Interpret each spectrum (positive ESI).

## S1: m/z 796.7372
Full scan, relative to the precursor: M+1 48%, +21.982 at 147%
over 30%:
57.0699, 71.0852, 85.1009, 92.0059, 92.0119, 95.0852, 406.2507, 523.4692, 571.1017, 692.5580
Best ion formula, uncertain: C49H98NO6+. Likely class: Glycerolipids. Elutes at 27.7 min. Energy setting: 30.
Peaks: 57.0699 C4H9+; 71.0852 C5H11+; 85.1009 C6H13+; 95.0852 C7H11+; 523.4692 C33H63O4+

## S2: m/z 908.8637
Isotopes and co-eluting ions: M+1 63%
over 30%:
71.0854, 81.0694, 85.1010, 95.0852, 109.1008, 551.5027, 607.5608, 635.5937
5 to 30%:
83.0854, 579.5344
Ion formula C57H114NO6+; adduct and structure open. Elutes at 28.8 min. Energy setting: 30.
Peaks: 71.0854 C5H11+; 81.0694 C6H9+; 83.0854 C6H11+; 85.1010 C6H13+; 95.0852 C7H11+; 109.1008 C8H13+; 551.5027 C35H67O4+; 579.5344 C37H71O4+; 635.5937 C41H79O4+

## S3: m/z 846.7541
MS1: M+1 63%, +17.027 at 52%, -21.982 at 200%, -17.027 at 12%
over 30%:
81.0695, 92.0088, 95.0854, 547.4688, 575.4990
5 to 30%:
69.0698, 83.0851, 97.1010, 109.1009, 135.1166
Ion formula C53H100NO6+; adduct and structure open. Elutes at 28.6 min. Energy setting: 30.

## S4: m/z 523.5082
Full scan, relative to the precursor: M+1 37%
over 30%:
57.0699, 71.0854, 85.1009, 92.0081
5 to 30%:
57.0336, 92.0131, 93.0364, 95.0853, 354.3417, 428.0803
Best ion formula, uncertain: C34H67O3+. Elutes at 28.0 min. Energy setting: 30.
Peaks: 57.0336 C3H5O+; 57.0699 C4H9+; 71.0854 C5H11+; 85.1009 C6H13+; 95.0853 C7H11+

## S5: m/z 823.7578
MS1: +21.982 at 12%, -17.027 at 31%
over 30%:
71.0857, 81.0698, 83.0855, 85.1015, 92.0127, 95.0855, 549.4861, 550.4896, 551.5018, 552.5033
Ion formula C51H100NO6+; adduct and structure open. The selected precursor is its M+1 isotope peak. Elutes at 28.1 min. Energy setting: 30.

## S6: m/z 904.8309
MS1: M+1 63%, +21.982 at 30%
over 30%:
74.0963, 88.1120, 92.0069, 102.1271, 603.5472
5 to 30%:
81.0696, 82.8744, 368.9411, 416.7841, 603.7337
Best ion formula, uncertain: C57H110NO6+. Likely class: Glycerolipids. Elutes at 28.2 min. Energy setting: 30.
Peaks: 81.0696 C6H9+

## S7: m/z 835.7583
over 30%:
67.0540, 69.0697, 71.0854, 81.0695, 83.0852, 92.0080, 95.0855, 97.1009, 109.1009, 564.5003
Best ion formula, uncertain: C52H100NO6+. Elutes at 28.6 min. Energy setting: 30.

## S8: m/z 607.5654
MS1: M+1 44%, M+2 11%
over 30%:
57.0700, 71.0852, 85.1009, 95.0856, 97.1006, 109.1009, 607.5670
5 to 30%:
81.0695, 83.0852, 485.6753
Ion C39H75O4+, likely [M+H-H2O]+ of C39H76O5; structure open. Likely class: Glycerolipids. Elutes at 27.9 min. Energy setting: 30.
Peaks: 57.0700 C4H9+; 71.0852 C5H11+; 81.0695 C6H9+; 83.0852 C6H11+; 85.1009 C6H13+; 95.0856 C7H11+; 97.1006 C7H13+; 109.1009 C8H13+; 607.5670 precursor

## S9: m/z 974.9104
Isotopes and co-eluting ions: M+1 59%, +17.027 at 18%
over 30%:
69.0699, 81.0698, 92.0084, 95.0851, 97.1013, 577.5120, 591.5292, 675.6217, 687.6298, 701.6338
Ion formula C62H120NO6+; adduct and structure open. Elutes at 28.8 min. Energy setting: 30.

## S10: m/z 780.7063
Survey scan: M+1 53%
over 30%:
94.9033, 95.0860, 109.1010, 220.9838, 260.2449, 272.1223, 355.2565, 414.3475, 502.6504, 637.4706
Best ion formula, uncertain: C48H94NO6+. This scan alone may not settle the call. Some main peaks are unassigned, so the spectrum may be mixed. Elutes at 28.9 min. Energy setting: 30.

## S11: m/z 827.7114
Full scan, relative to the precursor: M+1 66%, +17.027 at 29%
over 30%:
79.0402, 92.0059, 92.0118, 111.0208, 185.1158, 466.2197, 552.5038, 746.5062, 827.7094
Best ion formula, uncertain: C51H96NaO6+. Another ion of the same compound would help confirm this. Elutes at 28.3 min. Energy setting: 30.

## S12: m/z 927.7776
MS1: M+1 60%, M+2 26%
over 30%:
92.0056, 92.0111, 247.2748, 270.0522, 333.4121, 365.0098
Ion formula C57H108KO6+; adduct and structure open. Another ion of the same compound would help confirm this. Elutes at 27.8 min. Energy setting: 30.

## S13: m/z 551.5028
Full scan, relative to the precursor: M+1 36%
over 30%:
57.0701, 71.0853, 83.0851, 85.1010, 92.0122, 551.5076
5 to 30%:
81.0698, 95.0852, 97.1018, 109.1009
Best ion formula, uncertain: C35H67O4+. Elutes at 28.5 min. Energy setting: 30.
Peaks: 57.0701 C4H9+; 71.0853 C5H11+; 81.0698 C6H9+; 83.0851 C6H11+; 85.1010 C6H13+; 95.0852 C7H11+; 97.1018 C7H13+; 109.1009 C8H13+; 551.5076 precursor

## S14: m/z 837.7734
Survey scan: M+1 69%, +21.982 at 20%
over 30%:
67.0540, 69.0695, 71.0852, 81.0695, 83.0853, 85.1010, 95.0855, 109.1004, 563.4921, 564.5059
Best ion formula, uncertain: C52H102NO6+. Elutes at 28.6 min. Energy setting: 30.

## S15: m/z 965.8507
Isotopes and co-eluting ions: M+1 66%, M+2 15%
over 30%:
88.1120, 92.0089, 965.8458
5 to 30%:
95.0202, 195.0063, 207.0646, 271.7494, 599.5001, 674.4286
Best ion formula, uncertain: C61H114NaO6+. Another ion of the same compound would help confirm this. Elutes at 28.4 min. Energy setting: 30.

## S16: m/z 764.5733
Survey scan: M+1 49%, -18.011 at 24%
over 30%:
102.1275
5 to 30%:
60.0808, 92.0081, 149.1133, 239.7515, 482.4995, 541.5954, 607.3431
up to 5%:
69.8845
By mass alone: 102.1275 C6H16N+, 60.0808 C3H10N+. Elutes at 28.6 min. Energy setting: 30.

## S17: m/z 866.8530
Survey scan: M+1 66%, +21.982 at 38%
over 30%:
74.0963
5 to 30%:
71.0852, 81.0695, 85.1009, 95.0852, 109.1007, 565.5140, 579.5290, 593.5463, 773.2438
By mass alone: 109.1007 C8H13+, 95.0852 C7H11+, 85.1009 C6H13+, 81.0695 C6H9+, 74.0963 C4H12N+, 71.0852 C5H11+. Elutes at 27.7 min. Energy setting: 30.

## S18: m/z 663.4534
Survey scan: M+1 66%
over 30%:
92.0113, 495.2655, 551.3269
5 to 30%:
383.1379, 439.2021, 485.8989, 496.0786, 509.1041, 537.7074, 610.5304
Tentatively Tris(2,4-di-tert-butylphenyl)phosphate, CC(C)(C)c1ccc(OP(=O)(Oc2ccc(C(C)(C)C)cc2C(C)(C)C)Oc2ccc(C(C)(C)C)cc2C(C)(C)C)c(C(C)(C)C)c1 (C42H63O4P, [M+H]+). Likely class: Organic phosphoric acids and derivatives. Elutes at 28.8 min. Energy setting: 30.
Ranked candidates for C42H63O4P [M+H]+: Tris(2,4-di-tert-butylphenyl)phosphate, CC(C)(C)c1ccc(OP(=O)(Oc2ccc(C(C)(C)C)cc2C(C)(C)C)Oc2ccc(C(C)(C)C)cc2C(C)(C)C)c(C(C)(C)C)c1 (0.51); tris(2,3-ditert-butylphenyl) phosphate, CC(C)(C)c1cccc(OP(=O)(Oc2cccc(C(C)(C)C)c2C(C)(C)C)Oc2cccc(C(C)(C)C)c2C(C)(C)C)c1C(C)(C)C (0.10); tris(2,6-ditert-butylphenyl) phosphate, CC(C)(C)c1cccc(C(C)(C)C)c1OP(=O)(Oc1c(C(C)(C)C)cccc1C(C)(C)C)Oc1c(C(C)(C)C)cccc1C(C)(C)C (0.09); tris(2,5-ditert-butylphenyl) phosphate, CC(C)(C)c1ccc(C(C)(C)C)c(OP(=O)(Oc2cc(C(C)(C)C)ccc2C(C)(C)C)Oc2cc(C(C)(C)C)ccc2C(C)(C)C)c1 (0.05); CC(C)(C)c1cc(OP(=O)(Oc2ccc(C(C)(C)C)cc2C(C)(C)C)Oc2ccc(C(C)(C)C)cc2C(C)(C)C)cc(C(C)(C)C)c1 (0.04); none of these (0.21)
Peaks: 439.2021 C26H32O4P+; 495.2655 C30H40O4P+; 551.3269 C34H48O4P+

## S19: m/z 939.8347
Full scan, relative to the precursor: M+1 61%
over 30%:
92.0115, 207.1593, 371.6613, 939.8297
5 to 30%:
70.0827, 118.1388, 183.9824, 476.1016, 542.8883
Best ion formula, uncertain: C59H112NaO6+. Another ion of the same compound would help confirm this. Elutes at 28.6 min. Energy setting: 30.

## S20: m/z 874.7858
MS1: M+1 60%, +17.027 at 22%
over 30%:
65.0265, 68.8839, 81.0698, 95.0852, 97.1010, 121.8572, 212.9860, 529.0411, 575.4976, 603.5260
Ion formula C55H104NO6+; adduct and structure open. Elutes at 28.3 min. Energy setting: 30.

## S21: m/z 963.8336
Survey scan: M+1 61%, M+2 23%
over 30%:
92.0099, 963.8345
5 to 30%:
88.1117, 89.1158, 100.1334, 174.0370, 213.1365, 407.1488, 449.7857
Ion formula C61H112NaO6+; adduct and structure open. Another ion of the same compound would help confirm this. Elutes at 27.7 min. Energy setting: 30.

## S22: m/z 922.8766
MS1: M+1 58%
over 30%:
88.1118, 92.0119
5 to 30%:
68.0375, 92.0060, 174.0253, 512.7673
Best ion formula, uncertain: C58H116NO6+. This scan alone may not settle the call. Elutes at 28.0 min. Energy setting: 30.

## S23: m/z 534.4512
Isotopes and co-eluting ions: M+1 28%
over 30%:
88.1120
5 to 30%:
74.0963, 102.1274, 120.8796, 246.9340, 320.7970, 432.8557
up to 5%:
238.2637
Tentative formulas, best first: C33H60NO4+ (score 0.75, explains 57%). Under C33H60NO4+: fragments: 102.1274 C6H16N+, 88.1120 C5H14N+, 74.0963 C4H12N+. Elutes at 28.5 min. Energy setting: 30.

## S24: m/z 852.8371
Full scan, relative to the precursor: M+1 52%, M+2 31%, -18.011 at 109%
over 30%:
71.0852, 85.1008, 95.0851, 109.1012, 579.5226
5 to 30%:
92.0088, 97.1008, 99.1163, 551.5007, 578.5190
Ion C54H110NO5+, likely [M+NH4]+ of C54H106O5; structure open. Elutes at 28.9 min. Energy setting: 30.
Peaks: 71.0852 C5H11+; 85.1008 C6H13+; 95.0851 C7H11+; 97.1008 C7H13+; 99.1163 C7H15+; 109.1012 C8H13+

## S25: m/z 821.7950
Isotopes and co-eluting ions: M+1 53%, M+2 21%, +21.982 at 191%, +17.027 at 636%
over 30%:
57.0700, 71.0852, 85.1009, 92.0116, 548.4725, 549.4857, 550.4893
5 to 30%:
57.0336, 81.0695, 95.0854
Best ion formula, uncertain: C53H105O5+. Elutes at 28.5 min. Energy setting: 30.
Peaks: 57.0336 C3H5O+; 57.0700 C4H9+; 71.0852 C5H11+; 81.0695 C6H9+; 85.1009 C6H13+; 95.0854 C7H11+

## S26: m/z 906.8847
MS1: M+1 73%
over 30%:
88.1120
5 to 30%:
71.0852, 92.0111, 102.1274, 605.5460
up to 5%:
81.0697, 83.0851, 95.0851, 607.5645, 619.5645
By mass alone: 102.1274 C6H16N+, 88.1120 C5H14N+, 71.0852 C5H11+. Elutes at 27.6 min. Energy setting: 30.

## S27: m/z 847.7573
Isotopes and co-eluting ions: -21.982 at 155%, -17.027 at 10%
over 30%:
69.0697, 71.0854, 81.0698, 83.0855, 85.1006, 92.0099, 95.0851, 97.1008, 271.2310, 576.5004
Ion formula C53H100NO6+; adduct and structure open. The selected precursor is its M+1 isotope peak. Elutes at 28.3 min. Energy setting: 30.

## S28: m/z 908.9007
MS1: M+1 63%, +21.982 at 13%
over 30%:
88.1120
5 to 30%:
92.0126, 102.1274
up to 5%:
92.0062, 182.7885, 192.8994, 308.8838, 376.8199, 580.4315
By mass alone: 102.1274 C6H16N+, 88.1120 C5H14N+. Elutes at 28.5 min. Energy setting: 30.

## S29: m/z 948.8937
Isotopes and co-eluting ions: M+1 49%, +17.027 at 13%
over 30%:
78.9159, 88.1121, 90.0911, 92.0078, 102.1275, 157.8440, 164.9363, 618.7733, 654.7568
Best ion formula, uncertain: C60H118NO6+. Elutes at 27.8 min. Energy setting: 30.

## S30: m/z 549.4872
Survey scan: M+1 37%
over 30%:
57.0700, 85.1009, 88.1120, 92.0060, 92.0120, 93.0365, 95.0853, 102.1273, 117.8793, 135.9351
Best ion formula, uncertain: C35H65O4+. Some main peaks are unassigned, so the spectrum may be mixed. Elutes at 28.7 min. Energy setting: 30.

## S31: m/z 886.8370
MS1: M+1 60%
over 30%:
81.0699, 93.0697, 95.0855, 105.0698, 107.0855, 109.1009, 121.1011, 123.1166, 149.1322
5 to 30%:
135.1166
Best ion formula, uncertain: C61H108NO2+. Elutes at 28.6 min. Energy setting: 30.
Peaks: 81.0699 C6H9+; 93.0697 C7H9+; 95.0855 C7H11+; 105.0698 C8H9+; 107.0855 C8H11+; 109.1009 C8H13+; 121.1011 C9H13+; 123.1166 C9H15+; 135.1166 C10H15+; 149.1322 C11H17+

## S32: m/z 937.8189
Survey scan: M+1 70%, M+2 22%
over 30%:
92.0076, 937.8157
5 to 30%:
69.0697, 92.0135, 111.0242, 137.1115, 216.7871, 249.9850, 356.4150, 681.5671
Ion formula C59H110NaO6+; adduct and structure open. Another ion of the same compound would help confirm this. Elutes at 27.8 min. Energy setting: 30.

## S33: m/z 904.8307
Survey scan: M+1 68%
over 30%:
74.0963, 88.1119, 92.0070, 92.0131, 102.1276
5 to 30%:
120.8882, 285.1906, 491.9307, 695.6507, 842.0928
Best ion formula, uncertain: C57H110NO6+. Elutes at 28.8 min. Energy setting: 30.
Peaks: 695.6507 C44H87O5+

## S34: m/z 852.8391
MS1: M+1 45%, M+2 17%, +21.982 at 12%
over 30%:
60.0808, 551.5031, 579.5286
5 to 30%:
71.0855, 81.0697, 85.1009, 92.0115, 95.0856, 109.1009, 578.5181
Best ion formula, uncertain: C54H110NO5+. Elutes at 27.6 min. Energy setting: 30.
Peaks: 71.0855 C5H11+; 81.0697 C6H9+; 85.1009 C6H13+; 95.0856 C7H11+; 109.1009 C8H13+

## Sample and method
Sample origin: Mus musculus
MS platform: Thermo Q Exactive Orbitrap
This injection: genotype: wild type; dose: 100 uM; material: differentiated adipocytes (cultured cells); strain: 3T3-L1; treatment: even-chain fatty acid mix (FA 16:0, FA 16:1(9Z)); time: 96 h
Project: Quantifying acyl-chain diversity in isobaric compound lipids containing monomethyl branched-chain fatty acids
Repository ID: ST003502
